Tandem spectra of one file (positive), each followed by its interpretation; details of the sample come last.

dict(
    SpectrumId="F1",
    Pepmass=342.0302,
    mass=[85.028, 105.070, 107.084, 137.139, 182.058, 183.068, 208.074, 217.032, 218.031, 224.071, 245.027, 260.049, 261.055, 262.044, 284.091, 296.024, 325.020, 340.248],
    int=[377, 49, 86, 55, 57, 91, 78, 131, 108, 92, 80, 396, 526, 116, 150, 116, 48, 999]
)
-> Mass differences fit CH2O2 to 296.024. C15H14Cl2NO4+; most likely C15H13Cl2NO4 as [M+H]+. No structure assigned. RT = 5.8 min

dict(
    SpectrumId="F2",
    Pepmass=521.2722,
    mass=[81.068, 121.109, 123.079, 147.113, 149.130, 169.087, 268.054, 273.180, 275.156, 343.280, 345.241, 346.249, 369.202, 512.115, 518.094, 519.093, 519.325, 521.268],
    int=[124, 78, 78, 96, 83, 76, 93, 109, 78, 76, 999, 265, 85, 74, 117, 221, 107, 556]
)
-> Mass differences fit C6H8O6 to 345.241. Small ions: 147.113 C6H15N2O2+. RT = 5.8 min

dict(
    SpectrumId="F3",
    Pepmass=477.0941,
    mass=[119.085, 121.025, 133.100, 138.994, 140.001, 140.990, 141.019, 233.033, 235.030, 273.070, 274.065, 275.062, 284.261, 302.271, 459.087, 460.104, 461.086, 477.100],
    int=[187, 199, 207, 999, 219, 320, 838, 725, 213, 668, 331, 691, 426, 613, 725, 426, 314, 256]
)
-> Tentative composition C23H22ClO9+. This scan alone may not settle the call. RT = 5.7 min

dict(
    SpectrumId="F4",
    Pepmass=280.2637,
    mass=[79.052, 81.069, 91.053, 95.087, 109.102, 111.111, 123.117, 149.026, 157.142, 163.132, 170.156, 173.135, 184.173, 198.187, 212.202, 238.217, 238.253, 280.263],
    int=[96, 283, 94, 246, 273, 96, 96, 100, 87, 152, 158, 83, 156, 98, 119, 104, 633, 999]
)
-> Mass differences fit C2H2O to 238.253, C3H6 to 238.217, C5H8 to 212.202. Tentatively the lipid FA 18:2 amide (C18H33NO, [M+H]+). RT = 5.9 min

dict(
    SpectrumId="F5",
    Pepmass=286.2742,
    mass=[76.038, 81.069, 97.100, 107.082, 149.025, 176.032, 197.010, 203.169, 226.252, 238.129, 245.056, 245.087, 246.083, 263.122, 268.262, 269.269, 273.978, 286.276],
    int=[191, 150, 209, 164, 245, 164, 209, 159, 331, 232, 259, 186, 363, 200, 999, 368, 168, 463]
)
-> Tentative composition C17H36NO2+. Some main peaks are unassigned, so the spectrum may be mixed. RT = 6.0 min

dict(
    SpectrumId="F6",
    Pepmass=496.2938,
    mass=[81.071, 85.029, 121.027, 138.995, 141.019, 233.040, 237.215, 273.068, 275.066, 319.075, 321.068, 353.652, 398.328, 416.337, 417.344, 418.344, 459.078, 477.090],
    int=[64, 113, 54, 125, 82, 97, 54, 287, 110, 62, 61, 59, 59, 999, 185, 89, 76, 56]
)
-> Mass differences fit SO3 to 416.337. Small ions: 141.019 C6H5O4+, 81.071 C6H9+. RT = 5.8 min

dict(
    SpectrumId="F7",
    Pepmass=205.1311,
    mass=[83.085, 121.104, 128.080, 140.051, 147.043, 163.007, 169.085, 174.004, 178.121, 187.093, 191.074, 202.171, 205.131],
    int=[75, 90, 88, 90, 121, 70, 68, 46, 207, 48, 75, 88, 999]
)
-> Mass differences fit HCN to 178.121. Ion formula C10H18N2NaO+; adduct and structure open. Another ion of the same compound would help confirm this. RT = 6.0 min

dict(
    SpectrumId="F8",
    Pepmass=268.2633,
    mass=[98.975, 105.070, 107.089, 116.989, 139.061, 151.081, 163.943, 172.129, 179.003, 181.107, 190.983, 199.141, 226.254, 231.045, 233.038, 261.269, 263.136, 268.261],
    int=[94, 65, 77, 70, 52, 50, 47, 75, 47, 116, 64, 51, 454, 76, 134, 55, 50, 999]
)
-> No confident match or formula. RT = 5.7 min

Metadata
Sample origin: Homo sapiens
Instrument: maXis 4G
Study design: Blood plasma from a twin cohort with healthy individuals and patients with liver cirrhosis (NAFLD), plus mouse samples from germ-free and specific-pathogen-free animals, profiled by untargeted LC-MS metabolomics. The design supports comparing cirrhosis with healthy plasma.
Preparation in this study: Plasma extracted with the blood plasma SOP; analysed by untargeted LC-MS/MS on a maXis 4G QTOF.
Clinical group: healthy
Material: blood plasma
Title: Nobel twin study blood plasma
